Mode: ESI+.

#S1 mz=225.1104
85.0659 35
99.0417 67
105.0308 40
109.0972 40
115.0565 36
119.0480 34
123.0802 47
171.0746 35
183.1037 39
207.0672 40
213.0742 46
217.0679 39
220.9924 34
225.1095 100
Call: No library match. Formula: undetermined. Small ions: 123.0802 C8H11O+. tR 69 s.

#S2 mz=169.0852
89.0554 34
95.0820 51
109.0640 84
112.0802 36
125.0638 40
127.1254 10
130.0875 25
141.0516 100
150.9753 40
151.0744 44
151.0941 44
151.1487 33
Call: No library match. Formula: undetermined. Precursor loses H2O to 151.0744, C2H4O2 to 109.0640. tR 69 s.

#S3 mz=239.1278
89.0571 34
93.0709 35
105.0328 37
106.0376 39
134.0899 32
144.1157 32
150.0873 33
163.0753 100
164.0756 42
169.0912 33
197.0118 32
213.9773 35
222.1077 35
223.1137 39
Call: Tentative composition C13H19O4+. Some main peaks are unassigned, so the spectrum may be mixed. tR 70 s.

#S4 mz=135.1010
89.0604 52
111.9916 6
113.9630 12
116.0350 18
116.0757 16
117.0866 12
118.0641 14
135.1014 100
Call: Tentative composition C6H15O3+. A better scan would help confirm this. tR 71 s.

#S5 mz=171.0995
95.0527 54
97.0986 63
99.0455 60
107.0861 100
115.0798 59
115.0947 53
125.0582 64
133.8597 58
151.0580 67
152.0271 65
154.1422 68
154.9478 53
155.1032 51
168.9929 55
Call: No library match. Formula: undetermined. Precursor loses C2H6O to 125.0582, C2H2O3 to 97.0986. tR 71 s.

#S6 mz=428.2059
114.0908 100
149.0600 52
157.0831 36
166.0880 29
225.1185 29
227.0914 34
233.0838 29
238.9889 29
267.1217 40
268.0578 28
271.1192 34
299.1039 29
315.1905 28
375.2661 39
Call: Tentative composition C24H30NO6+. A better scan would help confirm this. Some main peaks are unassigned, so the spectrum may be mixed. tR 72 s.

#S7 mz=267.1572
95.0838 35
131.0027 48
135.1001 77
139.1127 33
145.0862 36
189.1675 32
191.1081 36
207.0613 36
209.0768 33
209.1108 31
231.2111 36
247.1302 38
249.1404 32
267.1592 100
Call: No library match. Formula: undetermined. Small ions: 145.0862 C7H13O3+, 135.1001 C6H15O3+. tR 75 s.

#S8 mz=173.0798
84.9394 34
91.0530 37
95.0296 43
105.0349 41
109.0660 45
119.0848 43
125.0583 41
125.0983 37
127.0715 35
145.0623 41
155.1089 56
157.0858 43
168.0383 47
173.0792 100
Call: Tentative composition C8H13O4+. A better scan would help confirm this. tR 76 s.

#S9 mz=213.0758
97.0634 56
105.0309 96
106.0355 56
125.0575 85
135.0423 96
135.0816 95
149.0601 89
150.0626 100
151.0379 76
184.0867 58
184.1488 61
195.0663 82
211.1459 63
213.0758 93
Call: Composition C10H13O5+; not identified further. A better scan would help confirm this. Some main peaks are unassigned, so the spectrum may be mixed. tR 78 s.

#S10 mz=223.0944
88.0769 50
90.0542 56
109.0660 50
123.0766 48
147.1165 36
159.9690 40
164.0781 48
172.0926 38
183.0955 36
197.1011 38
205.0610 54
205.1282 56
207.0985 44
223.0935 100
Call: Tentative composition C10H16NaO4+. Another ion of the same compound would help confirm this. Some main peaks are unassigned, so the spectrum may be mixed. tR 79 s.

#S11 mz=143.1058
79.0524 5
83.0901 4
84.9559 5
84.9724 5
85.0640 5 C5H9O+ (C3H6O lost)
92.9521 5
97.1007 7 C7H13+ (CH2O2 lost)
107.0859 16 C8H11+ (2 H2O lost)
108.0850 5
114.0608 4
118.9591 5
125.0950 60 C8H13O+ (H2O lost)
130.9641 5
143.1054 100 precursor
Call: Likely formula C8H14O2 ([M+H]+, ion C8H15O2+). A better scan would help confirm this. Confidence 0.71. tR 80 s.
Ranked candidates for C8H14O2 [M+H]+: 19% CCCC1CCCC(=O)O1; 9% 4,6-dimethyloxepan-2-one, CC1COC(=O)CC(C)C1; 9% gamma-Octanolactone, CCCCC1CCC(=O)O1; 63% something else

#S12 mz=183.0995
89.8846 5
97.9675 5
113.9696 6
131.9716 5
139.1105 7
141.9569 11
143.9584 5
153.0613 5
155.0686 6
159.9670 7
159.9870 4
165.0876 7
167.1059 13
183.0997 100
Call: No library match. Formula: undetermined. Precursor loses H2O to 165.0876, C2H4 to 155.0686. tR 83 s.

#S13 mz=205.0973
118.0655 6 C8H8N+ (C3H5NO2 lost)
123.0789 7 C8H11O+ (C3H2N2O lost)
140.0382 5
146.0592 29 C9H8NO+ (C2H5NO lost)
151.0681 5
159.0905 16 C10H11N2+ tryptophan immonium
163.0512 6
169.0851 6
169.1199 6
170.0627 8
171.1059 6
188.0702 100 C11H10NO2+ (NH3 lost)
189.0743 12
205.0967 20 precursor
Call: Likely Tryptophan, NC(Cc1c[nH]c2ccccc12)C(=O)O (C11H12N2O2, [M+H]+). Likely class: Indoles and derivatives. Confidence 0.89. tR 83 s.
Ranked candidates for C11H12N2O2 [M+H]+: 89% Tryptophan, NC(Cc1c[nH]c2ccccc12)C(=O)O; 11% something else

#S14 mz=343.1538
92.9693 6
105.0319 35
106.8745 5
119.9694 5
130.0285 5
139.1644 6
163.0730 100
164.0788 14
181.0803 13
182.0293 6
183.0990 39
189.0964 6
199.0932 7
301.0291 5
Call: Composition C20H23O5+; not identified further. Some main peaks are unassigned, so the spectrum may be mixed. tR 84 s.

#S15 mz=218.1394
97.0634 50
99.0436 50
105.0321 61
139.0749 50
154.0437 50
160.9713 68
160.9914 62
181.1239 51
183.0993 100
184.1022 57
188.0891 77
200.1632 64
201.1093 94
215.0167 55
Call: Tentative composition C10H20NO4+. Some main peaks are unassigned, so the spectrum may be mixed. tR 86 s.

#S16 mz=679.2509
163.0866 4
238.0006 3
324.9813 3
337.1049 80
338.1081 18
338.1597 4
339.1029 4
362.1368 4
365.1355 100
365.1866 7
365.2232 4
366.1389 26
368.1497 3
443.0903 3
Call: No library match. Formula candidates: C35H39N2O12+ (91% of fragment height). tR 87 s.

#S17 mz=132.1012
78.0745 2
86.0951 51 C5H12N+ (CH2O2 lost)
87.0965 4
105.0635 11
113.9589 23
114.9660 14
115.9603 3
132.1014 100 precursor
Call: Tentatively Leucine, CC(C)CC(N)C(=O)O or a related isomer (C6H13NO2, [M+H]+). Likely class: Carboxylic acids and derivatives. A better scan would help confirm this. Confidence 0.53. tR 90 s.
Ranked candidates for C6H13NO2 [M+H]+: 53% Leucine, CC(C)CC(N)C(=O)O; 6% Isoleucine, CCC(C)C(N)C(=O)O; 41% something else

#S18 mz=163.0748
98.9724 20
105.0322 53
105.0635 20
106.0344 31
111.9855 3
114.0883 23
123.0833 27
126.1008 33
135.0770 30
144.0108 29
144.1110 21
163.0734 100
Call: Composition C10H11O2+; not identified further. A better scan would help confirm this. tR 91 s.

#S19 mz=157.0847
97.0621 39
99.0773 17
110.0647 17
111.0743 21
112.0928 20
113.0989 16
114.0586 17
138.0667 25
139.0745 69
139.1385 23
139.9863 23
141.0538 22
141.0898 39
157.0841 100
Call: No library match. Formula: undetermined. Precursor loses H2O to 139.0745, C2H4O2 to 97.0621. tR 91 s.

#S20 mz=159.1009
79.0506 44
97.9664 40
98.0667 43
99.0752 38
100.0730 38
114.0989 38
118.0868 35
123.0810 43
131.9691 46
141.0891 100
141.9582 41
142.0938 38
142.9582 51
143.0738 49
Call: Composition C8H15O3+; not identified further. A better scan would help confirm this. Some main peaks are unassigned, so the spectrum may be mixed. tR 92 s.

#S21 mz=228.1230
86.0976 9
95.0819 8
105.0318 22
123.0392 8
123.0767 9
127.1096 8
137.0828 8
149.0582 100 C9H9O2+ (C2H9NO2 lost)
151.0753 11 C9H11O2+ (C2H7NO2 lost)
165.0881 14
167.1094 8
182.1098 9
211.0954 22 C11H15O4+ (NH3 lost)
212.1010 8
Call: Tentative composition C11H18NO4+. Confidence 0.78. tR 101 s.

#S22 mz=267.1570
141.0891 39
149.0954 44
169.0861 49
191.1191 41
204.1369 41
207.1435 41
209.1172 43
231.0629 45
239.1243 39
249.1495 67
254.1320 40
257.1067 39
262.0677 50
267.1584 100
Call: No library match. Formula: undetermined. Precursor loses C2H4 to 239.1243. tR 104 s.

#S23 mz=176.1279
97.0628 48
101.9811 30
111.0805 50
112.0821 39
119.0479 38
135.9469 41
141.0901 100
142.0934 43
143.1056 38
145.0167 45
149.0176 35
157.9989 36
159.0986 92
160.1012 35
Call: Composition C8H18NO3+; not identified further. tR 105 s.

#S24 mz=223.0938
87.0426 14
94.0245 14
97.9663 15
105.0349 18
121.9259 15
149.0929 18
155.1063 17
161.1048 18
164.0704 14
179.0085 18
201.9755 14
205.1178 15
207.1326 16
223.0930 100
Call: Tentative composition C10H16NaO4+. A better scan would help confirm this. Some main peaks are unassigned, so the spectrum may be mixed. tR 106 s.

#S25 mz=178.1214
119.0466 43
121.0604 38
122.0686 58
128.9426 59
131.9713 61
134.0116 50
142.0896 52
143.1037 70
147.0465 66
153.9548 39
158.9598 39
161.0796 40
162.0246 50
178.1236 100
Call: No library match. Formula: undetermined. Precursor loses C3H9N to 119.0466. tR 107 s.

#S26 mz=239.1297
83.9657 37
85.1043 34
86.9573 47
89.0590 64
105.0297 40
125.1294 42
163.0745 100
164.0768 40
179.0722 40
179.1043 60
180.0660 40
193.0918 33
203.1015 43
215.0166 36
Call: Tentative composition C13H19O4+. A better scan would help confirm this. Some main peaks are unassigned, so the spectrum may be mixed. tR 109 s.

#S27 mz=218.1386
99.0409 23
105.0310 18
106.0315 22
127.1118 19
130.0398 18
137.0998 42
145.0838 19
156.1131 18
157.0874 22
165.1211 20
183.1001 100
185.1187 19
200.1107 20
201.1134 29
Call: Composition C10H20NO4+; not identified further. Some main peaks are unassigned, so the spectrum may be mixed. tR 111 s.

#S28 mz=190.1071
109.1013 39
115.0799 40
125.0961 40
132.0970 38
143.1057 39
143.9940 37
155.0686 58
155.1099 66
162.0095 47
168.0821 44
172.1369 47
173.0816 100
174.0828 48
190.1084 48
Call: Tentative composition C8H16NO4+. Some main peaks are unassigned, so the spectrum may be mixed. tR 111 s.

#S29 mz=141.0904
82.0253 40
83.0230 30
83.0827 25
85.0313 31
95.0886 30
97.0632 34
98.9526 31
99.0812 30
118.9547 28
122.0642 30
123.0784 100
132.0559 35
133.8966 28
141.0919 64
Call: Tentative composition C8H13O2+. A better scan would help confirm this. tR 112 s.

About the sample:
Sample origin: Homo sapiens
Acquired on: maXis
Preparation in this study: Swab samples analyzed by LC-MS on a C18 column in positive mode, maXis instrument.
Method: C18 column, positive mode, maXis
Material: skin swab, foot
Dataset: Surferbiome London
